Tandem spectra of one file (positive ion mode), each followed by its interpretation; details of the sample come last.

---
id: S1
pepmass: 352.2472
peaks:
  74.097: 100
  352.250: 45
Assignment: Ion formula C20H34NO4+; adduct and structure open. A better scan would help confirm this. Eluted at 543 s.

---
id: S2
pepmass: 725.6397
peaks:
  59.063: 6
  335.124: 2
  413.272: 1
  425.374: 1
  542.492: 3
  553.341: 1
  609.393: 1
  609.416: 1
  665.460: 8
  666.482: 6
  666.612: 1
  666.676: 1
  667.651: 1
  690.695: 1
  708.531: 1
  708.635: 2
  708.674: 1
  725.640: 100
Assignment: Ion formula C43H85N2O6+; adduct and structure open. This ion alone may not settle the call. Eluted at 548 s.

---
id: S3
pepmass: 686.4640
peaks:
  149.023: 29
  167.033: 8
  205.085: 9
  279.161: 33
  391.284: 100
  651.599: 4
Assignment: Best ion formula, uncertain: C40H64NO8+. This ion alone may not settle the call. Estimated probability 0.56. Eluted at 554 s.

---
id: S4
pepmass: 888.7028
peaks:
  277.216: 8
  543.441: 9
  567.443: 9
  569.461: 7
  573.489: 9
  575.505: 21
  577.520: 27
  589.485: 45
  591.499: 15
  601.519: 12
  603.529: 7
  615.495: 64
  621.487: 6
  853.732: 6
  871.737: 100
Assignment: Ion formula C57H94NO6+; adduct and structure open. Likely class: Glycerolipids. Estimated probability 0.98. Eluted at 566 s.

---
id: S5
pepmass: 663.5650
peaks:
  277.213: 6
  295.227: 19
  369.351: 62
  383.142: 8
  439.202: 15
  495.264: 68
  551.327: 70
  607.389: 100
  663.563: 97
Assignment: C45H75O3+; most likely C45H74O3 as [M+H]+. No structure assigned. Eluted at 566 s.

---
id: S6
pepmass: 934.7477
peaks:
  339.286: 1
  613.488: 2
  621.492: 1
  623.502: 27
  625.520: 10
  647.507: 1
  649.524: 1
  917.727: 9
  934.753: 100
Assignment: C59H100NO7+; most likely C59H96O7 as [M+NH4]+. No structure assigned. Likely class: Glycerolipids. Estimated probability 0.89. Eluted at 573 s.

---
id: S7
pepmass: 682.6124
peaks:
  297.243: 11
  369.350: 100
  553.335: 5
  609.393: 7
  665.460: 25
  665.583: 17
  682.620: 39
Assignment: Mass differences fit NH3 to 665.583. Likely the lipid CE 18:2;O (C45H76O3, [M+NH4]+). A better scan would help confirm this. Estimated probability 0.87. Eluted at 577 s.

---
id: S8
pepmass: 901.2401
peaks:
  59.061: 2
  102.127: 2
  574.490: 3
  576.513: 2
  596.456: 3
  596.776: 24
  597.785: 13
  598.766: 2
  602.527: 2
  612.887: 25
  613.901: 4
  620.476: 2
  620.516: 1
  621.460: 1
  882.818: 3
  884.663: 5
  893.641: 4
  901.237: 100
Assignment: Low-mass fragments fit 102.127 C6H16N+, 59.061 C2H7N2+. No formula scored well. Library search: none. Eluted at 583 s.

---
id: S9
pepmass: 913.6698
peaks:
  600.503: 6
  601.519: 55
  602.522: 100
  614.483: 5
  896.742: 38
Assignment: Best ion formula, uncertain: C57H94KO6+. Eluted at 583 s.

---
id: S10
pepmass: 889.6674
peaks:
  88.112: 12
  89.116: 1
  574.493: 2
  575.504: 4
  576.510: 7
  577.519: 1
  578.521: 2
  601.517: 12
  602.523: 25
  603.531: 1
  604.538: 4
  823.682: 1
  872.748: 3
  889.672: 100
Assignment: Best ion formula, uncertain: C55H94KO6+. Eluted at 590 s.

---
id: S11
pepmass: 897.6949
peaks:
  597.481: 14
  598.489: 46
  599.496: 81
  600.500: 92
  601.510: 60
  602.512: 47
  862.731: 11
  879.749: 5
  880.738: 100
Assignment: Ion formula C57H94NaO6+; adduct and structure open. This ion alone may not settle the call. Eluted at 590 s.

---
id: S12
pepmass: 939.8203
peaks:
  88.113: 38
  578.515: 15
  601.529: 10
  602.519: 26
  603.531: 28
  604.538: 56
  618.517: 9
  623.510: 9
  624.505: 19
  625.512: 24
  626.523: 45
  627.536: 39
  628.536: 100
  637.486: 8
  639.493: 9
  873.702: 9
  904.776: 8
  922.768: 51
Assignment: Ion formula C57H111O9+; adduct and structure open. Eluted at 591 s.

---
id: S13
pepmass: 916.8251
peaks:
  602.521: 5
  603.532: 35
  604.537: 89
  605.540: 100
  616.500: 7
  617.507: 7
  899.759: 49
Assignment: Ion formula C58H108NO6+; adduct and structure open. The selected precursor is its M+2 isotope peak. Eluted at 598 s.

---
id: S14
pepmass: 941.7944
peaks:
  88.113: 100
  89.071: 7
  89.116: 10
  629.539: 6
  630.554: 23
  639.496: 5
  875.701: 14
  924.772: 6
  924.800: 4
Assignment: Low-mass fragments fit 89.071 C3H9N2O+, 88.113 C5H14N+. No formula scored well. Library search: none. Eluted at 599 s.

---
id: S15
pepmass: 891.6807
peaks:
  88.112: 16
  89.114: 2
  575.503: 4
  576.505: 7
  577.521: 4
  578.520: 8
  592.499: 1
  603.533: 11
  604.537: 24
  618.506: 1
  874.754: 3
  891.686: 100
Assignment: Best ion formula, uncertain: C55H96KO6+. Eluted at 603 s.

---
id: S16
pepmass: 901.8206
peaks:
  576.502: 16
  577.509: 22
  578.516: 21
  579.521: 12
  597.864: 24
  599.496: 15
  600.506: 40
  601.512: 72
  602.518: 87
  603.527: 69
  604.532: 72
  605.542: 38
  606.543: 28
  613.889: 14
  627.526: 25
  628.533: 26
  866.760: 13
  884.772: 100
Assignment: Best ion formula, uncertain: C58H109O6+. This ion alone may not settle the call. Eluted at 616 s.

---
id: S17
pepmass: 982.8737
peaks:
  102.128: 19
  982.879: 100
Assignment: Best ion formula, uncertain: C63H116NO6+. A better scan would help confirm this. Estimated probability 0.78. Eluted at 617 s.

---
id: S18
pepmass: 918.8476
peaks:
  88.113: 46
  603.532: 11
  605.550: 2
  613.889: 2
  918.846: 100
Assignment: Best ion formula, uncertain: C58H112NO6+. Estimated probability 0.85. Eluted at 619 s.

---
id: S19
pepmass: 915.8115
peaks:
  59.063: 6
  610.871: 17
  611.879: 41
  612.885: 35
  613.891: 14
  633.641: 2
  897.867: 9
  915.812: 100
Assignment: Best ion formula, uncertain: C57H107N2O6+. This ion alone may not settle the call. Eluted at 626 s.

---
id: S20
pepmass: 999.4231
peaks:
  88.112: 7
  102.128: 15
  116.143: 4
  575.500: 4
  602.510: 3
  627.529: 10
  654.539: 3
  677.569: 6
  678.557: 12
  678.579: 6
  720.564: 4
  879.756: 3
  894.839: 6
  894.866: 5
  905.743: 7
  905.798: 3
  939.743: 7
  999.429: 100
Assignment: Low-mass fragments fit 116.143 C7H18N+, 102.128 C6H16N+, 88.112 C5H14N+. No formula scored well. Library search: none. Eluted at 627 s.

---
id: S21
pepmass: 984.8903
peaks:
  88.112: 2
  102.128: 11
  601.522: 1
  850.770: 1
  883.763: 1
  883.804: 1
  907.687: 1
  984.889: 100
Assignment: Best ion formula, uncertain: C63H118NO6+. A better scan would help confirm this. Estimated probability 0.78. Eluted at 630 s.

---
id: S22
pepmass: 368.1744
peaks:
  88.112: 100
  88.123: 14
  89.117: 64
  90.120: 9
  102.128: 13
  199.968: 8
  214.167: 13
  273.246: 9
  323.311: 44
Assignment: Low-mass fragments fit 102.128 C6H16N+, 88.112 C5H14N+. No formula scored well. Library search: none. Eluted at 633 s.

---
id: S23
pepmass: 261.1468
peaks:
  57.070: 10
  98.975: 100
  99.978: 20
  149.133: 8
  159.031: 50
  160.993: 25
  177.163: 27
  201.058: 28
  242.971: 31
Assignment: Low-mass fragments fit 149.133 C11H17+, 57.070 C4H9+. No formula scored well. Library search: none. Eluted at 666 s.

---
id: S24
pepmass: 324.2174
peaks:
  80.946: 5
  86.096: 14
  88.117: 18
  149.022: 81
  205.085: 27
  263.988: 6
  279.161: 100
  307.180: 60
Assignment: Best ion formula, uncertain: C18H30NO4+. This spectrum alone may not be enough to confirm it. Eluted at 671 s.

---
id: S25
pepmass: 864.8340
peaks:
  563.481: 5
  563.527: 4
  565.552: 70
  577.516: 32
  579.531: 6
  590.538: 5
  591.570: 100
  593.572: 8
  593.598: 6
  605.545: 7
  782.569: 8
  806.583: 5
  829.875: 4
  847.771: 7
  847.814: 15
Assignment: Best ion formula, uncertain: C55H110NO5+. Eluted at 672 s.

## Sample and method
Run details: run type: pooled QC; method: reversed-phase LC-MS positive mode QTOF
Title: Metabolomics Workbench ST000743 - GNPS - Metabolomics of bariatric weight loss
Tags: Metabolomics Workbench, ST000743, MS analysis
